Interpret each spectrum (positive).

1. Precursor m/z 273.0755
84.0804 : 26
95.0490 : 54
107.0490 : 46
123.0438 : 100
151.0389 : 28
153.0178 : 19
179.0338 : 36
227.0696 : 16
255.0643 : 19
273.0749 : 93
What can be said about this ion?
Neutral losses: H2O to 255.0643, CH2O2 to 227.0696. Fragments with one fitting formula: 123.0438 C7H7O2+, 107.0490 C7H7O+, 95.0490 C6H7O+, 84.0804 C5H10N+. RT = 4.3 min

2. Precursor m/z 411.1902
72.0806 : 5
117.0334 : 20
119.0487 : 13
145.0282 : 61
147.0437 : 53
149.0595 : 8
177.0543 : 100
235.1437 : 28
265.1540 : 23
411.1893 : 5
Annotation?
[M+H]+ of C23H26N2O5, probably COc1cc(C=CC(=O)NCCCCNC(=O)C=Cc2ccc(O)cc2)ccc1O. Likely class: Cinnamic acids and derivatives. (p = 0.73). RT = 5.3 min.
Chance of each structure for C23H26N2O5 [M+H]+: COc1cc(C=CC(=O)NCCCCNC(=O)C=Cc2ccc(O)cc2)ccc1O (0.73) | Coumaroyl feruloylputrescine, COc1cc(C=CC(=O)N(CCCCN)C(=O)C=Cc2ccc(O)cc2)ccc1O (0.04) | not listed (0.23)
Peak assignments: 411.1893 precursor | 265.1540 C14H21N2O3+ | 235.1437 C13H19N2O2+ (piece *NCCCCNC(=O)C=Cc1ccc(O)cc1) | 177.0543 C10H9O3+ feruloyl acylium | 149.0595 C9H9O2+ | 147.0437 C9H7O2+ coumaroyl acylium | 145.0282 C9H5O2+ | 119.0487 C8H7O+ (piece *C=Cc1ccc(O)cc1) | 117.0334 C8H5O+ | 72.0806 C4H10N+

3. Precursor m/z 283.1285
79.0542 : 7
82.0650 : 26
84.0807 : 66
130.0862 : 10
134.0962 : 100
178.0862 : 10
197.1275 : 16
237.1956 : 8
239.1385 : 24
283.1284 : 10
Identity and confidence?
Neutral losses: CO2 to 239.1385, C3H2O3 to 197.1275. Formula candidates: C13H19N2O5+ (90% of fragment height). If right, neutral C13H18N2O5, [M+H]+. Under C13H19N2O5+: main product ions: 239.1385 C12H19N2O3+, 197.1275 C10H17N2O2+, 178.0862 C10H12NO2+, 134.0962 C9H12N+, 130.0862 C6H12NO2+, 84.0807 C5H10N+, 82.0650 C5H8N+, 79.0542 C6H7+. RT = 4.3 min

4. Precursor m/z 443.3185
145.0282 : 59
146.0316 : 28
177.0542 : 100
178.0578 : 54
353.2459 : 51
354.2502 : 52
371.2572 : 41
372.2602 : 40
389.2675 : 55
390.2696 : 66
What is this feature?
Ion C24H44NO6+, likely [M+NH4]+ of C24H40O6; structure open. What was isolated is the M+1 isotope of that ion. (p = 0.92). RT = 5.4 min

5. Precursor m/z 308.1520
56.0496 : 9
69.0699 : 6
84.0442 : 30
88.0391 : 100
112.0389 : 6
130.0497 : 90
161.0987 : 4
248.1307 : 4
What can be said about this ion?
Formula candidates: C13H26NO5S+ (98% of fragment height). If right, neutral C13H25NO5S, [M+H]+. Under C13H26NO5S+: fragment formulas: 248.1307 C11H22NO3S+, 161.0987 C8H17OS+, 130.0497 C5H8NO3+, 112.0389 C5H6NO2+, 88.0391 C3H6NO2+, 84.0442 C4H6NO+, 69.0699 C5H9+, 56.0496 C3H6N+. RT = 4.5 min

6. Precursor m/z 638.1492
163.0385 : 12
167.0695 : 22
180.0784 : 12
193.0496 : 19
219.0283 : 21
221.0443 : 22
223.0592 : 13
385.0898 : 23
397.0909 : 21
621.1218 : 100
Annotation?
Neutral losses: NH3 to 621.1218. RT = 5.3 min

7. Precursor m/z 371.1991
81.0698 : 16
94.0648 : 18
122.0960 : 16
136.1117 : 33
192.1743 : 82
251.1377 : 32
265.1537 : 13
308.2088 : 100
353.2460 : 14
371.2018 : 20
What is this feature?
Formula candidates: C18H31N2O4S+ (96% of fragment height). If right, neutral C18H30N2O4S, [M+H]+. Under C18H31N2O4S+: peaks explained: 265.1537 C14H21N2O3+, 251.1377 C13H19N2O3+, 192.1743 C13H22N+, 136.1117 C9H14N+, 122.0960 C8H12N+, 94.0648 C6H8N+, 81.0698 C6H9+. RT = 5.0 min

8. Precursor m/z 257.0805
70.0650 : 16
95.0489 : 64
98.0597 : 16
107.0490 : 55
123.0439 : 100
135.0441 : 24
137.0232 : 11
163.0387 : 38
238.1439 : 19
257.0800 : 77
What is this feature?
Fragments with one fitting formula: 123.0439 C7H7O2+, 107.0490 C7H7O+, 98.0597 C5H8NO+, 95.0489 C6H7O+, 70.0650 C4H8N+. RT = 4.1 min

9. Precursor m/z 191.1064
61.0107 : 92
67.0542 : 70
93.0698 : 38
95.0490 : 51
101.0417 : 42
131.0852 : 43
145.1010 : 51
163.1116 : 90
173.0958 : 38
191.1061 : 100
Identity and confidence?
Ion formula C12H15O2+; adduct and structure open. (p = 0.99). RT = 4.7 min.
Peak assignments: 191.1061 precursor | 173.0958 C12H13O+ (H2O lost) | 163.1116 C11H15O+ (CO lost) | 145.1010 C11H13+ (CH2O2 lost) | 131.0852 C10H11+ (C2H4O2 lost) | 95.0490 C6H7O+ (C6H8O lost) | 93.0698 C7H9+ (C5H6O2 lost) | 67.0542 C5H7+

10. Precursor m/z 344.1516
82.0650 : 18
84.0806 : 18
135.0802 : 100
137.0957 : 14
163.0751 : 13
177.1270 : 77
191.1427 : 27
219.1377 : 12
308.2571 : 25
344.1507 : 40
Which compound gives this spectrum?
Formula candidates: C16H26NO5S+ (94% of fragment height); C19H23ClN3O+ (89% of fragment height). Under C16H26NO5S+: main product ions: 219.1377 C14H19O2+, 191.1427 C13H19O+, 177.1270 C12H17O+, 163.0751 C10H11O2+, 137.0957 C9H13O+, 135.0802 C9H11O+, 84.0806 C5H10N+, 82.0650 C5H8N+. RT = 5.0 min

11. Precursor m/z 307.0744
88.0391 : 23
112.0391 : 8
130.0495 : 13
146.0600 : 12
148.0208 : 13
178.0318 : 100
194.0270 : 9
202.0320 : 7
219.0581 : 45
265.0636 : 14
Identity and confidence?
Ion C14H15N2O4S+, likely [M+H]+ of C14H14N2O4S; structure open. (p = 0.90). RT = 4.1 min.
Peak assignments: 265.0636 C12H13N2O3S+ (C2H2O lost) | 219.0581 C11H11N2OS+ (C3H4O3 lost) | 202.0320 C11H8NOS+ | 194.0270 C9H8NO2S+ | 178.0318 C9H8NOS+ | 148.0208 C8H6NS+ | 146.0600 C9H8NO+ | 130.0495 C5H8NO3+ | 112.0391 C5H6NO2+ | 88.0391 C3H6NO2+

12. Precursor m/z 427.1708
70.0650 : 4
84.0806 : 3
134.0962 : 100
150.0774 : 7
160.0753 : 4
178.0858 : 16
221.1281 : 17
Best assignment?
Fragments with one fitting formula: 150.0774 C6H8N5+, 134.0962 C9H12N+. RT = 3.7 min

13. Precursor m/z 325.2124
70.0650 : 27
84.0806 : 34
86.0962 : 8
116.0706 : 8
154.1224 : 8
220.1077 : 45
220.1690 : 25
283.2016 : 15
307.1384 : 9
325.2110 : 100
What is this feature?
Neutral losses: C2H2O to 283.2016. Fragments with one fitting formula: 154.1224 C9H16NO+, 116.0706 C5H10NO2+, 86.0962 C5H12N+, 84.0806 C5H10N+, 70.0650 C4H8N+. RT = 4.7 min

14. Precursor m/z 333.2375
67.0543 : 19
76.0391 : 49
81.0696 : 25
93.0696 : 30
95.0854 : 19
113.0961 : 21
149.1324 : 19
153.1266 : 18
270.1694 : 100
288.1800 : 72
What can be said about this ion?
Neutral losses: C2H7N to 288.1800. Formula candidates: C16H33N2O5+ (96% of fragment height). If right, neutral C16H32N2O5, [M+H]+. Under C16H33N2O5+: main product ions: 288.1800 C14H26NO5+, 270.1694 C14H24NO4+, 153.1266 C10H17O+, 149.1324 C11H17+, 113.0961 C7H13O+, 95.0854 C7H11+, 93.0696 C7H9+, 81.0696 C6H9+, 76.0391 C2H6NO2+, 67.0543 C5H7+. RT = 5.1 min

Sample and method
Organism or sample type: Mus musculus
Instrument: Q Exactive
Extract: 70% methanol
Genotype: Baat knockout
Material: feces
Study: BAAT knockout mouse metabolome
